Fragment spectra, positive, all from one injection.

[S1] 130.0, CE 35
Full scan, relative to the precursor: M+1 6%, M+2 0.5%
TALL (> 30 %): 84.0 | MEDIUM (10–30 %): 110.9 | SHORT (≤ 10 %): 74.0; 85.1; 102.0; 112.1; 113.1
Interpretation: Tentative composition C5H8NO3+. A better scan would help confirm this. Retention time: 590 s.

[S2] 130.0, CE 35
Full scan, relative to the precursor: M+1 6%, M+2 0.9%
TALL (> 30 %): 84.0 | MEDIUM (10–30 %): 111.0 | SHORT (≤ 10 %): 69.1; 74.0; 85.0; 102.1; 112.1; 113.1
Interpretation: Tentative composition C5H8NO3+. A better scan would help confirm this. Retention time: 602 s.

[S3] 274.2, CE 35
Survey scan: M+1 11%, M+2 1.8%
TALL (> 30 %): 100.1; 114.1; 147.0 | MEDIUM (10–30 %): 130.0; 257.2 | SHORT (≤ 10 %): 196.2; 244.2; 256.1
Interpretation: Tentative composition C12H24N3O4+. The call may need more than this one scan. Retention time: 604 s.

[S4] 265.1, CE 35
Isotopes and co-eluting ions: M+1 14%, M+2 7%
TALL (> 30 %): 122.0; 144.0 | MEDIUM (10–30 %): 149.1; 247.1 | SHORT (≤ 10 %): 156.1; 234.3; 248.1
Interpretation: Tentative composition C12H17N4OS+. The call may need more than this one scan. Retention time: 607 s.
Structure candidates for C12H17N4OS [M]+, most likely first: Thiamine, Cc1ncc(C[n+]2csc(CCO)c2C)c(N)n1: 0.54; Cc1ncc(C[n+]2csc(C)c2CCO)c(N)n1: 0.04; other: 0.42

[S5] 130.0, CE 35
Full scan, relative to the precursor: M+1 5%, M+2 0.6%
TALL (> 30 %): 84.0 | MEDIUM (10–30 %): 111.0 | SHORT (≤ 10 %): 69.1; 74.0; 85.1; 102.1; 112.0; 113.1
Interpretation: Tentative composition C5H8NO3+. A better scan would help confirm this. Retention time: 604 s.

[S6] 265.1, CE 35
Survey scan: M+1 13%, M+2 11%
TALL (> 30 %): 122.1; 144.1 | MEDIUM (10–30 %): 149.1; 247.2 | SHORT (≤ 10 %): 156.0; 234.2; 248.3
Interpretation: Tentative composition C12H17N4OS+. The call may need more than this one scan. Retention time: 605 s.
Structure candidates for C12H17N4OS [M]+, most likely first: Thiamine, Cc1ncc(C[n+]2csc(CCO)c2C)c(N)n1: 0.50; other: 0.50

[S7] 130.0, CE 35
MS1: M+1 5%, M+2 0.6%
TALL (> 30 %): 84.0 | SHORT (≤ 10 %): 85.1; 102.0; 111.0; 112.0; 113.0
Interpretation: Composition C5H8NO3+; not identified further. A better scan would help confirm this. Retention time: 585 s.

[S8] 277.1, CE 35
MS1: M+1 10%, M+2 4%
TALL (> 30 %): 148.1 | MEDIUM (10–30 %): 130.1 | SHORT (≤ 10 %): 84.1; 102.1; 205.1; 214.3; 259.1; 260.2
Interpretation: Tentative composition C10H17N2O7+. The call may need more than this one scan. Retention time: 596 s.

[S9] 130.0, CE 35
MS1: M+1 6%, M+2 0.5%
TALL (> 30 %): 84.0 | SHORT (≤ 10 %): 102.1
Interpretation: Composition C5H8NO3+; not identified further. A better scan would help confirm this. Retention time: 595 s.

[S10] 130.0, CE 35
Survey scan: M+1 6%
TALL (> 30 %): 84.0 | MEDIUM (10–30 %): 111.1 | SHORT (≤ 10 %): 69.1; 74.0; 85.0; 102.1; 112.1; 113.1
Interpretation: Tentative composition C5H8NO3+. A better scan would help confirm this. Retention time: 606 s.

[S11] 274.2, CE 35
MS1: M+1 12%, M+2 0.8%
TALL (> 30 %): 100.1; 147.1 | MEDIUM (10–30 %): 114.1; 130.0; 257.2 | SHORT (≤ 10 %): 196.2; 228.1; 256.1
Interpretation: Tentative composition C12H24N3O4+. The call may need more than this one scan. Retention time: 595 s.

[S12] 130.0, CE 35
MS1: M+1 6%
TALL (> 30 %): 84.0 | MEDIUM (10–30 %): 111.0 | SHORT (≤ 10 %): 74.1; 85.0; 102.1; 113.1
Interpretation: Composition C5H8NO3+; not identified further. A better scan would help confirm this. Retention time: 587 s.

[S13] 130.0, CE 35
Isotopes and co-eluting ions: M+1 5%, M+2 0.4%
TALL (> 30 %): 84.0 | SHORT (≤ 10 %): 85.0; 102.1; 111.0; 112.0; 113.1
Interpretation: Composition C5H8NO3+; not identified further. A better scan would help confirm this. Retention time: 582 s.

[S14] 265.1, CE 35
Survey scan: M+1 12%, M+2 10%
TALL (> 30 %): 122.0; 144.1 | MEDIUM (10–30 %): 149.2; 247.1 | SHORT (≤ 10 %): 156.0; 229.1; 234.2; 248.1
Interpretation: Tentative composition C12H17N4OS+. The call may need more than this one scan. Retention time: 603 s.

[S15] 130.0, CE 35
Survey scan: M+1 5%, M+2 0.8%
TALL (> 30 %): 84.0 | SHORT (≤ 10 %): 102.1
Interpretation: Composition C5H8NO3+; not identified further. A better scan would help confirm this. Retention time: 592 s.

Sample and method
Listed for the study as a whole: Physcomitrium patens, blank sample
Instrument: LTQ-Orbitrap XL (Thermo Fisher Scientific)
Sample: strain: Gransden; tissue: gametophore; treatment: control
Data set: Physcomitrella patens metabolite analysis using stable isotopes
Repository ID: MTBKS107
